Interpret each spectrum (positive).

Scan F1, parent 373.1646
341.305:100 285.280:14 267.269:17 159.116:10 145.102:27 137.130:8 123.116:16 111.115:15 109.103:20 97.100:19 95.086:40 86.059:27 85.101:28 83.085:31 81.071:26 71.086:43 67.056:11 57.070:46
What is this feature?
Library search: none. Formula: undetermined. By mass alone: 159.116 C12H15+, 123.116 C9H15+, 97.100 C7H13+, 95.086 C7H11+, 86.059 C4H8NO+, 85.101 C6H13+, 83.085 C6H11+, 71.086 C5H11+, 57.070 C4H9+. It comes off at 3.0 min.

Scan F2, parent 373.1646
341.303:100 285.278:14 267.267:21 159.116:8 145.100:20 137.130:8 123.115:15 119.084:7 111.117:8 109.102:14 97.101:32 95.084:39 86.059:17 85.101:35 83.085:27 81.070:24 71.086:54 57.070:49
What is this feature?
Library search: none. Formula: undetermined. By mass alone: 159.116 C12H15+, 145.100 C11H13+, 111.117 C8H15+, 97.101 C7H13+, 95.084 C7H11+, 86.059 C4H8NO+, 85.101 C6H13+, 83.085 C6H11+, 81.070 C6H9+, 71.086 C5H11+, 57.070 C4H9+. It comes off at 2.8 min.

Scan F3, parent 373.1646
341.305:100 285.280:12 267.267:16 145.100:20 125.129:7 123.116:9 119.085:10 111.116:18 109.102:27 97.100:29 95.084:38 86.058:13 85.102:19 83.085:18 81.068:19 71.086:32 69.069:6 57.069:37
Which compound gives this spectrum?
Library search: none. Formula: undetermined. By mass alone: 123.116 C9H15+, 119.085 C9H11+, 111.116 C8H15+, 109.102 C8H13+, 97.100 C7H13+, 85.102 C6H13+, 83.085 C6H11+, 71.086 C5H11+, 69.069 C5H9+, 57.069 C4H9+. It comes off at 2.9 min.

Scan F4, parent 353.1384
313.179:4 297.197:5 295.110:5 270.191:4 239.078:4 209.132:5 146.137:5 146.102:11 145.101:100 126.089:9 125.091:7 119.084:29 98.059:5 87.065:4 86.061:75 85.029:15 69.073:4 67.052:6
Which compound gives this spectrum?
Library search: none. Formula: undetermined. By mass alone: 145.101 C11H13+, 119.084 C9H11+, 86.061 C4H8NO+. It comes off at 2.5 min.

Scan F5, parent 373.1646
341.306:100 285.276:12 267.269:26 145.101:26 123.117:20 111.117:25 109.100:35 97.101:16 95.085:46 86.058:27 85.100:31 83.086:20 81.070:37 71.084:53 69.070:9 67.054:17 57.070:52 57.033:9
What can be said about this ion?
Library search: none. Formula: undetermined. By mass alone: 145.101 C11H13+, 123.117 C9H15+, 111.117 C8H15+, 109.100 C8H13+, 97.101 C7H13+, 95.085 C7H11+, 83.086 C6H11+, 81.070 C6H9+, 69.070 C5H9+, 67.054 C5H7+, 57.070 C4H9+, 57.033 C3H5O+. It comes off at 2.9 min.

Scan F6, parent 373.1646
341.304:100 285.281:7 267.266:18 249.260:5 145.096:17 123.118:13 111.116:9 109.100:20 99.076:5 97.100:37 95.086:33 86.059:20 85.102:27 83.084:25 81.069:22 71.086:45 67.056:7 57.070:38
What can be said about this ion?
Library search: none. Formula: undetermined. By mass alone: 145.096 C6H13N2O2+, 123.118 C9H15+, 111.116 C8H15+, 109.100 C8H13+, 97.100 C7H13+, 95.086 C7H11+, 86.059 C4H8NO+, 81.069 C6H9+, 71.086 C5H11+, 57.070 C4H9+. It comes off at 2.5 min.

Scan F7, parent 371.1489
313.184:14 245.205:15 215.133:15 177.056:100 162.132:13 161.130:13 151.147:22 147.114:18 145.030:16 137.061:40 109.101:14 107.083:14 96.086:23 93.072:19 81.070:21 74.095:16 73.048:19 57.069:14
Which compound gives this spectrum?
Best ion formula, uncertain: C21H23O6+. Some main peaks are unassigned, so the spectrum may be mixed. It comes off at 2.6 min.

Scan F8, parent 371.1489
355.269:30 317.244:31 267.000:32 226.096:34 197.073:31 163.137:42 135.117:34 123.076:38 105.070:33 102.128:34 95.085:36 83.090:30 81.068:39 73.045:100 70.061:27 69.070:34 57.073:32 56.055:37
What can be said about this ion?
Best ion formula, uncertain: C21H23O6+. This scan alone may not settle the call. Some main peaks are unassigned, so the spectrum may be mixed. It comes off at 2.8 min.

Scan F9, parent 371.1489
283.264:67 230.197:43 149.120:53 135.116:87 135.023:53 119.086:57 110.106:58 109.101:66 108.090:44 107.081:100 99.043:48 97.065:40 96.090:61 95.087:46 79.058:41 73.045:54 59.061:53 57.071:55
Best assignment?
Best ion formula, uncertain: C21H23O6+. This scan alone may not settle the call. Some main peaks are unassigned, so the spectrum may be mixed. It comes off at 2.5 min.

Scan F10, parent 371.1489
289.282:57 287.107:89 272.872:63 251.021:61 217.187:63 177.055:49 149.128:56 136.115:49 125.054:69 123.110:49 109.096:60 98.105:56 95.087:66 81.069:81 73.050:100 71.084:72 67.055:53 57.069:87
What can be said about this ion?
Best ion formula, uncertain: C21H23O6+. This spectrum alone may not be enough to confirm it. Some main peaks are unassigned, so the spectrum may be mixed. It comes off at 3.1 min.

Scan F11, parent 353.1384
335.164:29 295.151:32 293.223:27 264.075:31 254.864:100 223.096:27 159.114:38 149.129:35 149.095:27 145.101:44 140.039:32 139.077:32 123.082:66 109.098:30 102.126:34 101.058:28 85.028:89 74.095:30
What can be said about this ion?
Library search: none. Formula: undetermined. By mass alone: 145.101 C11H13+, 85.028 C4H5O2+. It comes off at 2.7 min.

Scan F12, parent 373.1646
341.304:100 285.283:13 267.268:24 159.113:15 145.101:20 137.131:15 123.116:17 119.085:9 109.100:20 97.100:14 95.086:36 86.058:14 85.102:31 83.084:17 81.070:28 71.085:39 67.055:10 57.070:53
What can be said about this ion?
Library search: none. Formula: undetermined. By mass alone: 145.101 C11H13+, 123.116 C9H15+, 119.085 C9H11+, 109.100 C8H13+, 97.100 C7H13+, 95.086 C7H11+, 85.102 C6H13+, 83.084 C6H11+, 81.070 C6H9+, 71.085 C5H11+, 57.070 C4H9+. It comes off at 3.1 min.

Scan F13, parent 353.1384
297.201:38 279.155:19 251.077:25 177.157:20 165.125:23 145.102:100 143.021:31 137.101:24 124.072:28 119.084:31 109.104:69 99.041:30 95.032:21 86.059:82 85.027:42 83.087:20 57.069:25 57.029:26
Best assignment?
Best ion formula, uncertain: C21H21O5+. Another ion of the same compound would help confirm this. Some main peaks are unassigned, so the spectrum may be mixed. It comes off at 2.7 min.

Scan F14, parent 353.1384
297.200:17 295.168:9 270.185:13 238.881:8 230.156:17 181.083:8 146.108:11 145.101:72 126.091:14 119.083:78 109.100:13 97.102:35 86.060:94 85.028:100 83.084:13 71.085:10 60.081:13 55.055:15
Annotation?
Best ion formula, uncertain: C21H21O5+. It comes off at 2.6 min.

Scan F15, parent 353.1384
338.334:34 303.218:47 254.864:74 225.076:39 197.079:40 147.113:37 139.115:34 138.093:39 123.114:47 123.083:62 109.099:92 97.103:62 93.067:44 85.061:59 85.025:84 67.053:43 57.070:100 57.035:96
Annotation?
Best ion formula, uncertain: C21H21O5+. Some main peaks are unassigned, so the spectrum may be mixed. It comes off at 2.9 min.

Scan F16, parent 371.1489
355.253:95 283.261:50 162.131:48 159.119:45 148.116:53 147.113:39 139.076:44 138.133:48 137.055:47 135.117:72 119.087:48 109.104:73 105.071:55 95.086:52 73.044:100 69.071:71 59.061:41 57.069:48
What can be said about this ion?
Best ion formula, uncertain: C21H23O6+. This scan alone may not settle the call. Some main peaks are unassigned, so the spectrum may be mixed. It comes off at 2.5 min.

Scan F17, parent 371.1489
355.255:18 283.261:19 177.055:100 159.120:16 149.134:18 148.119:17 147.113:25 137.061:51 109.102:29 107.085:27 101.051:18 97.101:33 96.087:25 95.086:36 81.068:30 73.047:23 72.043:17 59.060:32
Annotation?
Best ion formula, uncertain: C21H23O6+. It comes off at 2.7 min.

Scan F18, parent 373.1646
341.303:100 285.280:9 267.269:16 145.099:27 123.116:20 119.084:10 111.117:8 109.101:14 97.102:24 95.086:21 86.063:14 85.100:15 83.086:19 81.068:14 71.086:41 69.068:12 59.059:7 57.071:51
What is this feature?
Best ion formula, uncertain: C19H26NaO6+. This spectrum alone may not be enough to confirm it. It comes off at 2.7 min.
Annotated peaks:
  57.071 C4H9+
  71.086 C5H11+
  83.086 C6H11+
  85.100 C6H13+
  95.086 C7H11+
  97.102 C7H13+
  109.101 C8H13+
  111.117 C8H15+
  119.084 C9H11+
  123.116 C9H15+

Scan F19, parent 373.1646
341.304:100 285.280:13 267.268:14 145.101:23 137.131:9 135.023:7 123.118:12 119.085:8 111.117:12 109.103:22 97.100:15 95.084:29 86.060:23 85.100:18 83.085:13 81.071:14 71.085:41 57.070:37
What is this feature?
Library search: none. Formula: undetermined. By mass alone: 145.101 C11H13+, 119.085 C9H11+, 111.117 C8H15+, 97.100 C7H13+, 86.060 C4H8NO+, 85.100 C6H13+, 83.085 C6H11+, 71.085 C5H11+, 57.070 C4H9+. It comes off at 2.8 min.

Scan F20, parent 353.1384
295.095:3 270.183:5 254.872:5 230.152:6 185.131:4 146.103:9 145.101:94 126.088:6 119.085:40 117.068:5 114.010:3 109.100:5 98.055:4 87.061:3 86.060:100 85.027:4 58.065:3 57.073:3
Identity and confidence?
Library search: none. Formula: undetermined. By mass alone: 145.101 C11H13+, 119.085 C9H11+, 109.100 C8H13+, 86.060 C4H8NO+. It comes off at 2.4 min.

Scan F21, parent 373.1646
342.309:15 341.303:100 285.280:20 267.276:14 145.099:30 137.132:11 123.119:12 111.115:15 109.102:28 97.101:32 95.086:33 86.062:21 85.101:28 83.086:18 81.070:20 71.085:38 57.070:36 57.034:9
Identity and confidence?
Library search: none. Formula: undetermined. By mass alone: 137.132 C10H17+, 109.102 C8H13+, 97.101 C7H13+, 95.086 C7H11+, 85.101 C6H13+, 83.086 C6H11+, 81.070 C6H9+, 71.085 C5H11+, 57.070 C4H9+, 57.034 C3H5O+. It comes off at 2.6 min.

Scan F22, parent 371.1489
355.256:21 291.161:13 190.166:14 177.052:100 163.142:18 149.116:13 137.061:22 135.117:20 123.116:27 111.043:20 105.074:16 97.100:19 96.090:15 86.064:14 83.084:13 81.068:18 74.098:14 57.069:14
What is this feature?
Best ion formula, uncertain: C21H23O6+. Some main peaks are unassigned, so the spectrum may be mixed. It comes off at 2.6 min.

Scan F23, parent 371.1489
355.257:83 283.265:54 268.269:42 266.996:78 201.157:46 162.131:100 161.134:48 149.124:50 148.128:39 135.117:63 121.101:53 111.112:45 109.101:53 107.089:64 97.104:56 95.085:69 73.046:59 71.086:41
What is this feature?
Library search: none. Formula: undetermined. By mass alone: 135.117 C10H15+, 121.101 C9H13+, 109.101 C8H13+, 95.085 C7H11+, 71.086 C5H11+. It comes off at 2.9 min.

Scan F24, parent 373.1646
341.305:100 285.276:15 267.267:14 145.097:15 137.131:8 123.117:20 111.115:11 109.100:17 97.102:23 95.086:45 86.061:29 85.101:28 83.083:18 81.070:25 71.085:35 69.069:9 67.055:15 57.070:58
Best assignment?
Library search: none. Formula: undetermined. By mass alone: 145.097 C6H13N2O2+, 123.117 C9H15+, 109.100 C8H13+, 97.102 C7H13+, 95.086 C7H11+, 85.101 C6H13+, 81.070 C6H9+, 71.085 C5H11+, 69.069 C5H9+, 67.055 C5H7+, 57.070 C4H9+. It comes off at 2.5 min.

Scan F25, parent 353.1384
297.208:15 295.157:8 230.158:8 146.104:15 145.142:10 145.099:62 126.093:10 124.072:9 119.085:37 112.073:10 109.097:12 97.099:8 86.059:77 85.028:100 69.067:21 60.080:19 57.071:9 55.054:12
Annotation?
Best ion formula, uncertain: C21H21O5+. It comes off at 2.6 min.

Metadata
Species: Homo sapiens
Acquired on: 6520 Quadrupole Time-of-Flight LC/MS
Study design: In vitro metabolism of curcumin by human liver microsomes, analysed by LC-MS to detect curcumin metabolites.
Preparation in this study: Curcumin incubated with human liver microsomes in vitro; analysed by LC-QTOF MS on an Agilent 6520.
Setting: in vitro incubation
Treatment: curcumin
Material: human liver microsomes
Dataset: curcumin metabolite by human liver microsomes in vitro
Tags: curcumin, metabolite
